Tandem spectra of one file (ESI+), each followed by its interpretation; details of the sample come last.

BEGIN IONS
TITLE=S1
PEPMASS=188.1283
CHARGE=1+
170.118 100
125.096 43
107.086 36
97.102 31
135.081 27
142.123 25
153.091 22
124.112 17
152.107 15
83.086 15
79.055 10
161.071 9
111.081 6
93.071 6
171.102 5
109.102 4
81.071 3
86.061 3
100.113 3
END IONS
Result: [M+H]+ of C9H17NO3; best candidate, uncertain: 9-amino-9-oxononanoic acid, NC(=O)CCCCCCCC(=O)O. Observed at 3.2 min.
Peak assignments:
- 171.102 = C9H15O3+ (NH3 lost)
- 170.118 = C9H16NO2+ (H2O lost)
- 153.091 = C9H13O2+ (H2O + NH3 lost)
- 152.107 = C9H14NO+ (2 H2O lost)
- 142.123 = C8H16NO+ (CH2O2 lost)
- 135.081 = C9H11O+ (2 H2O + NH3 lost)
- 125.096 = C8H13O+ (CH5NO2 lost)
- 124.112 = C8H14N+ (CH2O2 + H2O lost)
- 111.081 = C7H11O+ (C2H7NO2 lost)
- 107.086 = C8H11+ (CH7NO3 lost)
- 97.102 = C7H13+ (C2H5NO3 lost)
- 93.071 = C7H9+ (C2H9NO3 lost)
- 83.086 = C6H11+
- 79.055 = C6H7+
Structure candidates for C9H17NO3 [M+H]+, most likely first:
- 9-amino-9-oxononanoic acid, NC(=O)CCCCCCCC(=O)O (53%)
- 8-amino-7-oxononanoic acid, CC(N)C(=O)CCCCCC(=O)O (7%)
- 8-amino-2-methyl-8-oxooctanoic acid, CC(CCCCCC(N)=O)C(=O)O (5%)
- not listed (35%)

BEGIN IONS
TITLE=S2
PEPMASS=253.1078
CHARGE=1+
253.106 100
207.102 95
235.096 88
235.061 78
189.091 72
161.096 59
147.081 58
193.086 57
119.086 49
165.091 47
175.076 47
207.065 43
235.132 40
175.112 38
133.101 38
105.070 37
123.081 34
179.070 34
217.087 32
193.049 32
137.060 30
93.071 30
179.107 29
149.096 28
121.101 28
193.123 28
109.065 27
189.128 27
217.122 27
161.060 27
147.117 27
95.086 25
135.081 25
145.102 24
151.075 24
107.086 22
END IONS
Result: Mass differences fit 2 H2O to 217.087, C2H6O to 207.065, C2H4O2 to 193.086, CH2O2 + H2O to 189.091. Low-mass fragments fit 147.117 C11H15+, 145.102 C11H13+, 133.101 C10H13+, 123.081 C8H11O+, 121.101 C9H13+, 119.086 C9H11+, 109.065 C7H9O+, 107.086 C8H11+, 105.070 C8H9+, 95.086 C7H11+, 93.071 C7H9+. Observed at 3.2 min.

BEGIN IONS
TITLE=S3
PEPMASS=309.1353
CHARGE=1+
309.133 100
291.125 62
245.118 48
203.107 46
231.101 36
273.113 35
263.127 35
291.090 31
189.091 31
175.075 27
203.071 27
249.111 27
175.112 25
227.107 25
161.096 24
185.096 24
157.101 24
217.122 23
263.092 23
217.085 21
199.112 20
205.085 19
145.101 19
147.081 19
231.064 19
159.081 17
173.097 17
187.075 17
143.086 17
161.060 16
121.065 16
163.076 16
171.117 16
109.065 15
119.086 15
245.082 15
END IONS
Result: Likely formula C16H20O6 ([M+H]+, ion C16H21O6+). Observed at 3.2 min.
Peak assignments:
- 309.133 = C16H21O6+ precursor
- 273.113 = C16H17O4+ (2 H2O lost)
- 263.092 = C14H15O5+ (C2H6O lost)
- 245.118 = C15H17O3+ (CH2O2 + H2O lost)
- 245.082 = C14H13O4+ (C2H8O2 lost)
- 227.107 = C15H15O2+ (CH6O4 lost)
- 203.107 = C13H15O2+
- 203.071 = C12H11O3+
- 199.112 = C14H15O+
- 189.091 = C12H13O2+
- 185.096 = C13H13O+
- 175.112 = C12H15O+
- 175.075 = C11H11O2+
- 173.097 = C12H13O+
- 171.117 = C13H15+
- 163.076 = C10H11O2+
- 161.096 = C11H13O+
- 161.060 = C10H9O2+
- 159.081 = C11H11O+
- 157.101 = C12H13+
- 147.081 = C10H11O+
- 145.101 = C11H13+
- 143.086 = C11H11+
- 121.065 = C8H9O+
- 119.086 = C9H11+
- 109.065 = C7H9O+

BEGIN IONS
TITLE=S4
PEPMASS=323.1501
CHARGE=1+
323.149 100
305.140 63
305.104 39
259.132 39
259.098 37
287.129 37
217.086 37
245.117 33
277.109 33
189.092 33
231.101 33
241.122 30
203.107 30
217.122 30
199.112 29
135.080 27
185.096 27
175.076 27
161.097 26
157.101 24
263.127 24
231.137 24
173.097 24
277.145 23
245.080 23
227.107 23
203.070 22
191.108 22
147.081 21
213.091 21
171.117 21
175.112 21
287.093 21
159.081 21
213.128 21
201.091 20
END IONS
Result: Likely formula C17H22O6 ([M+H]+, ion C17H23O6+). Observed at 3.3 min.
Peak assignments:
- 323.149 = C17H23O6+ precursor
- 305.140 = C17H21O5+ (H2O lost)
- 287.129 = C17H19O4+ (2 H2O lost)
- 277.145 = C16H21O4+ (CH2O2 lost)
- 277.109 = C15H17O5+ (C2H6O lost)
- 259.098 = C15H15O4+ (C2H8O2 lost)
- 241.122 = C16H17O2+ (CH6O4 lost)
- 231.101 = C14H15O3+ (C3H8O3 lost)
- 227.107 = C15H15O2+ (C2H8O4 lost)
- 217.086 = C13H13O3+
- 213.128 = C15H17O+
- 213.091 = C14H13O2+
- 203.107 = C13H15O2+
- 201.091 = C13H13O2+
- 199.112 = C14H15O+
- 191.108 = C12H15O2+
- 189.092 = C12H13O2+
- 185.096 = C13H13O+
- 175.112 = C12H15O+
- 175.076 = C11H11O2+
- 173.097 = C12H13O+
- 171.117 = C13H15+
- 161.097 = C11H13O+
- 159.081 = C11H11O+
- 157.101 = C12H13+
- 147.081 = C10H11O+
- 135.080 = C9H11O+

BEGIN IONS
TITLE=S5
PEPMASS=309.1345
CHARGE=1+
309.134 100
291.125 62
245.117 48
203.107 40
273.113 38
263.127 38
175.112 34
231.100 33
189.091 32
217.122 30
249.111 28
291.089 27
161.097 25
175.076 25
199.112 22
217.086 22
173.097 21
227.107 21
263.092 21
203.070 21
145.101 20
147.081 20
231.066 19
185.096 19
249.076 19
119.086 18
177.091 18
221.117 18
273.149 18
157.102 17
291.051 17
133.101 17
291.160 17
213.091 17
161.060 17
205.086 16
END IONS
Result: Likely calcium adduct ion: CaC13H26O4Na+. Observed at 3.3 min.

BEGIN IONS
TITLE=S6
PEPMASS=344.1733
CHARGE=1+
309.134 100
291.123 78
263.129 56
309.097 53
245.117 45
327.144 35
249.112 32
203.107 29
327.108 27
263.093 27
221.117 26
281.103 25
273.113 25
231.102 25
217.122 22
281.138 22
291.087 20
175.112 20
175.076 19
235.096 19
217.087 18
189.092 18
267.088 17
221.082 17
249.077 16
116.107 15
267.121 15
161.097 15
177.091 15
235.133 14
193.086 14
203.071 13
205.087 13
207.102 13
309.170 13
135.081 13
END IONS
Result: Low-mass fragments fit 135.081 C9H11O+, 116.107 C6H14NO+. Observed at 3.3 min.

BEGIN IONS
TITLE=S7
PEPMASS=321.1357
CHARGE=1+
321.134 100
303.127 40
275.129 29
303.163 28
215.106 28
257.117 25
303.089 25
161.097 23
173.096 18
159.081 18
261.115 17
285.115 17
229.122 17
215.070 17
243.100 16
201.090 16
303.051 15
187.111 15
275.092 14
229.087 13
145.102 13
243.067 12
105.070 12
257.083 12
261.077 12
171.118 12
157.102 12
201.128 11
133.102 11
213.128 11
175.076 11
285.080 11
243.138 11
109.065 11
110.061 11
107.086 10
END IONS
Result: Mass differences fit H2O to 303.127, 2 H2O to 285.115, C2H4O2 to 261.115. Low-mass fragments fit 171.118 C13H15+, 157.102 C12H13+, 145.102 C11H13+, 133.102 C10H13+, 110.061 C6H8NO+, 109.065 C7H9O+, 107.086 C8H11+, 105.070 C8H9+. Observed at 3.4 min.

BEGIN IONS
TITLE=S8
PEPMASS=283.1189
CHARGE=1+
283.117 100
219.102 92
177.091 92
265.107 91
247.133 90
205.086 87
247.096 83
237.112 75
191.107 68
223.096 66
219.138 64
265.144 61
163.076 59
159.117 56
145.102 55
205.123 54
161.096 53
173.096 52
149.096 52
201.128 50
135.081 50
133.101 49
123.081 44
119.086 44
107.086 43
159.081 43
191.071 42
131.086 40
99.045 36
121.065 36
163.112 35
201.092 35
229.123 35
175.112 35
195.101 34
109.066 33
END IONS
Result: Tentatively CC1CCC2C(=O)C(=O)OC3OC4(C)CCC1C32OO4 or a related isomer (C14H18O6, [M+H]+). Observed at 3.4 min.
Peak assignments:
- 283.117 = C14H19O6+ precursor
- 265.107 = C14H17O5+ (H2O lost)
- 247.096 = C14H15O4+ (2 H2O lost)
- 223.096 = C12H15O4+ (C2H4O2 lost)
- 219.102 = C13H15O3+ (CH2O2 + H2O lost)
- 205.123 = C13H17O2+ (CH2O4 lost)
- 205.086 = C12H13O3+ (C2H6O3 lost)
- 201.092 = C13H13O2+ (CH6O4 lost)
- 195.101 = C11H15O3+ (C3H4O3 lost)
- 191.107 = C12H15O2+ (C2H4O4 lost)
- 191.071 = C11H11O3+ (C3H8O3 lost)
- 177.091 = C11H13O2+
- 175.112 = C12H15O+
- 173.096 = C12H13O+
- 163.112 = C11H15O+
- 163.076 = C10H11O2+
- 161.096 = C11H13O+
- 159.117 = C12H15+
- 159.081 = C11H11O+
- 149.096 = C10H13O+
- 145.102 = C11H13+
- 135.081 = C9H11O+
- 133.101 = C10H13+
- 131.086 = C10H11+
- 123.081 = C8H11O+
- 121.065 = C8H9O+
- 119.086 = C9H11+
- 109.066 = C7H9O+
- 107.086 = C8H11+
- 99.045 = C5H7O2+
Structure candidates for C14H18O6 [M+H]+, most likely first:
- CC1CCC2C(=O)C(=O)OC3OC4(C)CCC1C32OO4 (21%)
- not listed (79%)

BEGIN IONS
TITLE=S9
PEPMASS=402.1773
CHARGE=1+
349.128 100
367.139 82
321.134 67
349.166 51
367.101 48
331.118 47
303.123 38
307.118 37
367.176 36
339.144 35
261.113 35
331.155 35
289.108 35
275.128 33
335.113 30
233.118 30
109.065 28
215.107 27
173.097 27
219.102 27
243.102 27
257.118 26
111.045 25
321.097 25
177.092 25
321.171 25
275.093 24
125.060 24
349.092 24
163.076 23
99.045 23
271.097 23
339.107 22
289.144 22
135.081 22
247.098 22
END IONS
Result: Likely formula C18H24O9 ([M+NH4]+, ion C18H28NO9+). This scan alone may not settle the call. Observed at 3.4 min.
Peak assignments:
- 367.139 = C18H23O8+ (H2O + NH3 lost)
- 349.128 = C18H21O7+ (2 H2O + NH3 lost)
- 339.144 = C17H23O7+ (CH5NO2 lost)
- 339.107 = C16H19O8+ (C2H9NO lost)
- 335.113 = C17H19O7+ (CH9NO2 lost)
- 331.118 = C18H19O6+ (H9NO3 lost)
- 321.134 = C17H21O6+ (CH7NO3 lost)
- 321.097 = C16H17O7+ (C2H11NO2 lost)
- 307.118 = C16H19O6+ (C2H9NO3 lost)
- 303.123 = C17H19O5+ (CH9NO4 lost)
- 289.144 = C17H21O4+
- 289.108 = C16H17O5+
- 275.128 = C16H19O4+
- 275.093 = C15H15O5+
- 271.097 = C16H15O4+
- 261.113 = C15H17O4+
- 257.118 = C16H17O3+
- 243.102 = C15H15O3+
- 233.118 = C14H17O3+
- 219.102 = C13H15O3+
- 215.107 = C14H15O2+
- 177.092 = C11H13O2+
- 173.097 = C12H13O+
- 163.076 = C10H11O2+
- 135.081 = C9H11O+
- 125.060 = C7H9O2+
- 111.045 = C6H7O2+
- 109.065 = C7H9O+
- 99.045 = C5H7O2+

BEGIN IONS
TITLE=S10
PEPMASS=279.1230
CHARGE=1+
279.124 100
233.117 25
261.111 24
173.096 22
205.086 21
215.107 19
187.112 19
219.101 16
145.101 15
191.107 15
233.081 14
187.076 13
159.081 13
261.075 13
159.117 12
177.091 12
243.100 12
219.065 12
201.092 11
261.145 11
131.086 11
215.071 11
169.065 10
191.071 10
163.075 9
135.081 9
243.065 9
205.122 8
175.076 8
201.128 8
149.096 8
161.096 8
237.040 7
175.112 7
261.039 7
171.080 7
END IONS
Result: Composition C15H19O5+; not identified further. Observed at 3.4 min.
Peak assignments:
- 279.124 = C15H19O5+ precursor
- 215.107 = C14H15O2+ (CH2O2 + H2O lost)
- 215.071 = C13H11O3+ (C2H8O2 lost)
- 205.122 = C13H17O2+ (C2H2O3 lost)
- 205.086 = C12H13O3+ (C3H6O2 lost)
- 201.128 = C14H17O+ (CH2O4 lost)
- 201.092 = C13H13O2+ (C2H6O3 lost)
- 191.107 = C12H15O2+ (C3H4O3 lost)
- 191.071 = C11H11O3+ (C4H8O2 lost)
- 187.112 = C13H15O+ (C2H4O4 lost)
- 187.076 = C12H11O2+ (C3H8O3 lost)
- 177.091 = C11H13O2+
- 175.112 = C12H15O+
- 175.076 = C11H11O2+
- 173.096 = C12H13O+
- 169.065 = C12H9O+
- 163.075 = C10H11O2+
- 161.096 = C11H13O+
- 159.117 = C12H15+
- 159.081 = C11H11O+
- 149.096 = C10H13O+
- 145.101 = C11H13+
- 135.081 = C9H11O+
- 131.086 = C10H11+

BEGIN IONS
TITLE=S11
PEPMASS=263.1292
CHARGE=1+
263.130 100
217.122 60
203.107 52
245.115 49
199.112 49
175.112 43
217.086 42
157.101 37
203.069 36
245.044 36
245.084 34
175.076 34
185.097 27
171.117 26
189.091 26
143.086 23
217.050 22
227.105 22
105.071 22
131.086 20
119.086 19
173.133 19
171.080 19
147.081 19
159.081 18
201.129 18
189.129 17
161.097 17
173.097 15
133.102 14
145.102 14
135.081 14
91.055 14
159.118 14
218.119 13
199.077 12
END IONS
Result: Tentative composition C15H19O4+. Observed at 3.4 min.
Peak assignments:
- 263.130 = C15H19O4+ precursor
- 217.086 = C13H13O3+ (C2H6O lost)
- 203.107 = C13H15O2+ (C2H4O2 lost)
- 201.129 = C14H17O+ (CH2O3 lost)
- 199.112 = C14H15O+ (CH2O2 + H2O lost)
- 199.077 = C13H11O2+ (C2H8O2 lost)
- 189.129 = C13H17O+ (C2H2O3 lost)
- 189.091 = C12H13O2+ (C3H6O2 lost)
- 185.097 = C13H13O+ (C2H6O3 lost)
- 175.112 = C12H15O+ (C3H4O3 lost)
- 175.076 = C11H11O2+ (C4H8O2 lost)
- 173.133 = C13H17+ (C2H2O4 lost)
- 173.097 = C12H13O+ (C3H6O3 lost)
- 171.117 = C13H15+ (C2H4O4 lost)
- 161.097 = C11H13O+
- 159.118 = C12H15+
- 159.081 = C11H11O+
- 157.101 = C12H13+
- 147.081 = C10H11O+
- 145.102 = C11H13+
- 143.086 = C11H11+
- 135.081 = C9H11O+
- 133.102 = C10H13+
- 131.086 = C10H11+
- 119.086 = C9H11+
- 105.071 = C8H9+
- 91.055 = C7H7+

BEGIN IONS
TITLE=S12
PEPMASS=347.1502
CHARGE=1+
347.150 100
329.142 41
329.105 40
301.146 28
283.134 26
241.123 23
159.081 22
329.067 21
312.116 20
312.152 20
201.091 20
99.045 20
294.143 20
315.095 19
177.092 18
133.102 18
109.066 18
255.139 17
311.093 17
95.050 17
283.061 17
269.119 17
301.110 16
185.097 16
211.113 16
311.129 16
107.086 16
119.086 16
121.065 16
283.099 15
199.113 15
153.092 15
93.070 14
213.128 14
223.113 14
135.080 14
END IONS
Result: Composition C19H23O6+; not identified further. This ion alone may not settle the call. Observed at 3.4 min.
Peak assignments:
- 347.150 = C19H23O6+ precursor
- 311.129 = C19H19O4+ (2 H2O lost)
- 301.146 = C18H21O4+ (CH2O2 lost)
- 283.134 = C18H19O3+ (CH2O2 + H2O lost)
- 269.119 = C17H17O3+ (C2H6O3 lost)
- 255.139 = C17H19O2+ (C2H4O4 lost)
- 241.123 = C16H17O2+
- 223.113 = C16H15O+
- 213.128 = C15H17O+
- 211.113 = C15H15O+
- 201.091 = C13H13O2+
- 199.113 = C14H15O+
- 185.097 = C13H13O+
- 177.092 = C11H13O2+
- 159.081 = C11H11O+
- 153.092 = C9H13O2+
- 135.080 = C9H11O+
- 133.102 = C10H13+
- 121.065 = C8H9O+
- 119.086 = C9H11+
- 109.066 = C7H9O+
- 107.086 = C8H11+
- 99.045 = C5H7O2+
- 95.050 = C6H7O+
- 93.070 = C7H9+

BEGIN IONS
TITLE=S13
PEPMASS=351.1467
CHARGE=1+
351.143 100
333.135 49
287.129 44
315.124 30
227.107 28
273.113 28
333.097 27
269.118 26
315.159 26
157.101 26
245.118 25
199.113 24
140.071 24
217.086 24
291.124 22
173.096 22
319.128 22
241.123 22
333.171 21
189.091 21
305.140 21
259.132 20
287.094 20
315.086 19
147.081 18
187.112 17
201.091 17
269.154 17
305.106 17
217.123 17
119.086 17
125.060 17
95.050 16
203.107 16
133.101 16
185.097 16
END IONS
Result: Likely calcium adduct ion: CaC15H28O5Na+. Observed at 3.4 min.

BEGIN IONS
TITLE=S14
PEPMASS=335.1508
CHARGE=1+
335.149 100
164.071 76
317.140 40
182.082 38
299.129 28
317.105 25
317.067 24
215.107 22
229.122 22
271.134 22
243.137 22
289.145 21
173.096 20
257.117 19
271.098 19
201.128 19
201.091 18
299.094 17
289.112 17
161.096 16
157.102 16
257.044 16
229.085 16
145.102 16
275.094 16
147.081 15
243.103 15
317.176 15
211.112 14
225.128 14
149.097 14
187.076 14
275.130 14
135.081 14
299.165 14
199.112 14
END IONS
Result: Composition C18H23O6+; not identified further. Observed at 3.5 min.
Peak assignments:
- 335.149 = C18H23O6+ precursor
- 317.140 = C18H21O5+ (H2O lost)
- 299.129 = C18H19O4+ (2 H2O lost)
- 289.145 = C17H21O4+ (CH2O2 lost)
- 275.130 = C16H19O4+ (C2H4O2 lost)
- 271.134 = C17H19O3+ (CH2O2 + H2O lost)
- 271.098 = C16H15O4+ (C2H8O2 lost)
- 257.117 = C16H17O3+ (C2H6O3 lost)
- 243.103 = C15H15O3+ (C3H8O3 lost)
- 229.122 = C15H17O2+
- 225.128 = C16H17O+
- 215.107 = C14H15O2+
- 211.112 = C15H15O+
- 201.128 = C14H17O+
- 201.091 = C13H13O2+
- 199.112 = C14H15O+
- 187.076 = C12H11O2+
- 173.096 = C12H13O+
- 161.096 = C11H13O+
- 157.102 = C12H13+
- 149.097 = C10H13O+
- 147.081 = C10H11O+
- 145.102 = C11H13+
- 135.081 = C9H11O+

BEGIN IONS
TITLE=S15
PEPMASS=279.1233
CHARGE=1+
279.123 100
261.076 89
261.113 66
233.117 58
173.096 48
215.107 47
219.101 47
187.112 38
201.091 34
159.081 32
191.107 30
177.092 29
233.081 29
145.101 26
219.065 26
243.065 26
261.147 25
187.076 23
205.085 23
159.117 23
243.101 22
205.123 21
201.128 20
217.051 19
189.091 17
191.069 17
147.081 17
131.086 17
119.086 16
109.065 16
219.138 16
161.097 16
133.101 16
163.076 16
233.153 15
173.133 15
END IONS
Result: Composition C15H19O5+; not identified further. Observed at 3.5 min.
Peak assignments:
- 279.123 = C15H19O5+ precursor
- 261.113 = C15H17O4+ (H2O lost)
- 233.117 = C14H17O3+ (CH2O2 lost)
- 233.081 = C13H13O4+ (C2H6O lost)
- 219.065 = C12H11O4+ (C3H8O lost)
- 217.051 = C12H9O4+ (C3H10O lost)
- 215.107 = C14H15O2+ (CH2O2 + H2O lost)
- 205.123 = C13H17O2+ (C2H2O3 lost)
- 201.128 = C14H17O+ (CH2O4 lost)
- 201.091 = C13H13O2+ (C2H6O3 lost)
- 191.107 = C12H15O2+ (C3H4O3 lost)
- 189.091 = C12H13O2+ (C3H6O3 lost)
- 187.112 = C13H15O+ (C2H4O4 lost)
- 187.076 = C12H11O2+ (C3H8O3 lost)
- 177.092 = C11H13O2+
- 173.133 = C13H17+
- 173.096 = C12H13O+
- 163.076 = C10H11O2+
- 161.097 = C11H13O+
- 159.117 = C12H15+
- 159.081 = C11H11O+
- 147.081 = C10H11O+
- 145.101 = C11H13+
- 133.101 = C10H13+
- 131.086 = C10H11+
- 119.086 = C9H11+
- 109.065 = C7H9O+

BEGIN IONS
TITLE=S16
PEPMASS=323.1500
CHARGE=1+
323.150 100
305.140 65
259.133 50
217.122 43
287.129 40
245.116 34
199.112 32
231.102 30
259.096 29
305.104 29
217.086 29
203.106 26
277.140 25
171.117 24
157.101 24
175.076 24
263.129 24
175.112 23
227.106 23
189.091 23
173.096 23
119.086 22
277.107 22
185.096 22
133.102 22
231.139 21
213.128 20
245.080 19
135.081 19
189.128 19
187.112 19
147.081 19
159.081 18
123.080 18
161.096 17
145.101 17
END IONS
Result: Likely formula C17H22O6 ([M+H]+, ion C17H23O6+). Observed at 3.5 min.
Peak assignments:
- 323.150 = C17H23O6+ precursor
- 305.140 = C17H21O5+ (H2O lost)
- 287.129 = C17H19O4+ (2 H2O lost)
- 277.107 = C15H17O5+ (C2H6O lost)
- 263.129 = C15H19O4+ (C2H4O2 lost)
- 259.133 = C16H19O3+ (CH2O2 + H2O lost)
- 231.139 = C15H19O2+ (C2H4O4 lost)
- 231.102 = C14H15O3+ (C3H8O3 lost)
- 217.122 = C14H17O2+
- 217.086 = C13H13O3+
- 213.128 = C15H17O+
- 199.112 = C14H15O+
- 189.128 = C13H17O+
- 189.091 = C12H13O2+
- 187.112 = C13H15O+
- 185.096 = C13H13O+
- 175.112 = C12H15O+
- 175.076 = C11H11O2+
- 173.096 = C12H13O+
- 171.117 = C13H15+
- 161.096 = C11H13O+
- 159.081 = C11H11O+
- 157.101 = C12H13+
- 147.081 = C10H11O+
- 145.101 = C11H13+
- 135.081 = C9H11O+
- 133.102 = C10H13+
- 123.080 = C8H11O+
- 119.086 = C9H11+

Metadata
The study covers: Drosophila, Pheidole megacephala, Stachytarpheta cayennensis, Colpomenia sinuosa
Instrument: Q Exactive
Preparation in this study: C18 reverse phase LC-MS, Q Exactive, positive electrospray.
Latitude and longitude as deposited: 21.62 N, 158.01 W
Extract: methanol (100%)
Method: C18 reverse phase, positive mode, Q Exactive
Material: seawater dissolved organic matter
Study: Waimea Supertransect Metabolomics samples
